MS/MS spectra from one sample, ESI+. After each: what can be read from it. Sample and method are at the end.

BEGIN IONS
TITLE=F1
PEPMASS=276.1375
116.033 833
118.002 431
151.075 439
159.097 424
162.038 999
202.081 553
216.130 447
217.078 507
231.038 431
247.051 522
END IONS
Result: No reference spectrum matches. No formula scored well. Small ions: 116.033 C4H6NO3+. It comes off at 2.0 min.

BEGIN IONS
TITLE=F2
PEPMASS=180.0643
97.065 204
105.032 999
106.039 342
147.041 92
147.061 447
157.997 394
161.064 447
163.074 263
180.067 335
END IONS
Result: Main product ions: 105.032 C7H5O+, 97.065 C6H9O+. Best ion formula, uncertain: C9H10NO3+. It comes off at 2.0 min.

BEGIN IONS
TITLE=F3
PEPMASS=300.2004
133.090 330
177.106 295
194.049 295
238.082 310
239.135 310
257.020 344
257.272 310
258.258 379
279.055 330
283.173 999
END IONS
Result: Best ion formula, uncertain: C12H30NO7+. A better scan would help confirm this. Much of the strong signal is not assigned to this ion. It comes off at 2.0 min.

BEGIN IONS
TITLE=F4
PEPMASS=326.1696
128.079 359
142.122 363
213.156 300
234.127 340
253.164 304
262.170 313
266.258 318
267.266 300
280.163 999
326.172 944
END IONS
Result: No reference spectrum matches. No formula scored well. Neutral losses: CH2O2 to 280.163. It comes off at 2.1 min.

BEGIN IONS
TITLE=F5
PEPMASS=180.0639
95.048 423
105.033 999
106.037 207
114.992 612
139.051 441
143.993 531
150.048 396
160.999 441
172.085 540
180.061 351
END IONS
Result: Best ion formula, uncertain: C9H10NO3+. A better scan would help confirm this. Much of the strong signal is not assigned to this ion. It comes off at 2.1 min.

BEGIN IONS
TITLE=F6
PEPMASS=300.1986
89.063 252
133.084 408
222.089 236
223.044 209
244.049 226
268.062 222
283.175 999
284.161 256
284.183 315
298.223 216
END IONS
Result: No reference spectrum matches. No formula scored well. It comes off at 2.1 min.

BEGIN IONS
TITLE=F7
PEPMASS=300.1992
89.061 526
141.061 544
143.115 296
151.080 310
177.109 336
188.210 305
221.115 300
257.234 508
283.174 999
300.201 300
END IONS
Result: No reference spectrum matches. No formula scored well. Small ions: 89.061 C4H9O2+. It comes off at 2.1 min.

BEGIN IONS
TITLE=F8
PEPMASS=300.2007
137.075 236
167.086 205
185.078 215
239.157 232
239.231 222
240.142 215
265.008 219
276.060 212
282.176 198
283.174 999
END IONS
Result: The ion is C12H30NO7+. A better scan would help confirm this. Much of the strong signal is not assigned to this ion. It comes off at 2.1 min.

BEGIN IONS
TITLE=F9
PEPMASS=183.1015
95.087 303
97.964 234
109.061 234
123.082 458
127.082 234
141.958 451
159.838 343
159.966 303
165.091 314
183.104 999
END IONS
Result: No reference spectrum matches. No formula scored well. Neutral losses: H2O to 165.091. It comes off at 2.1 min.

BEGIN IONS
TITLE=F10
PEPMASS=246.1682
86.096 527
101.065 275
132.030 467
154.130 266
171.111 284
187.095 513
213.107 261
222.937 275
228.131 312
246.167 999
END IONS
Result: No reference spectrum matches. No formula scored well. Neutral losses: C3H9N to 187.095. Small ions: 86.096 C5H12N+. It comes off at 2.2 min.

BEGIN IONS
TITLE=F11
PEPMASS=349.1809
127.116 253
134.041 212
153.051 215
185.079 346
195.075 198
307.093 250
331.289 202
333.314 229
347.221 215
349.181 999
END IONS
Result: Best ion formula, uncertain: C14H30NaO8+. This ion alone may not settle the call. Much of the strong signal is not assigned to this ion. It comes off at 2.2 min.

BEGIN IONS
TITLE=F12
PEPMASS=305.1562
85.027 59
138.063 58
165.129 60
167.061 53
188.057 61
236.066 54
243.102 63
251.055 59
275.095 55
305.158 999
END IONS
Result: The ion is C12H26NaO7+. This ion alone may not settle the call. It comes off at 2.2 min.

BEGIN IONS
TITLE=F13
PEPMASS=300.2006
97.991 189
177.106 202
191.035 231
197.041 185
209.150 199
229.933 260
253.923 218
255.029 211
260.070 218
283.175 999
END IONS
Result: The ion is C12H30NO7+. A better scan would help confirm this. Much of the strong signal is not assigned to this ion. It comes off at 2.2 min.

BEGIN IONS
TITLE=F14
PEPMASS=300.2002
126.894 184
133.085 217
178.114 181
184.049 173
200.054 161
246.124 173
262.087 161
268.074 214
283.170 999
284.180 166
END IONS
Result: The ion is C12H30NO7+. A better scan would help confirm this. Much of the strong signal is not assigned to this ion. It comes off at 2.2 min.

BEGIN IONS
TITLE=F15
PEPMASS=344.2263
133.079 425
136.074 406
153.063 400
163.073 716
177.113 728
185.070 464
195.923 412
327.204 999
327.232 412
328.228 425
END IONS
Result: The ion is C14H34NO8+. A better scan would help confirm this. Much of the strong signal is not assigned to this ion. It comes off at 2.2 min.

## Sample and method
Source: Homo sapiens
Acquired on: maXis
Study design: Forensic study of skin chemistry from swabs of volunteers' hands (fingers and palm) and of their personal objects such as phones, keys and wallets. Samples come from many healthy volunteers, analysed by LC-MS/MS.
This injection: material: skin swab, palm; clinical group: healthy; method: C18 reverse phase, ESI positive, maXis Impact HD; extract: ethanol-water (1:1)
Data set: Forensic study, swabs of hands and objects, 80 volunteers.
MassIVE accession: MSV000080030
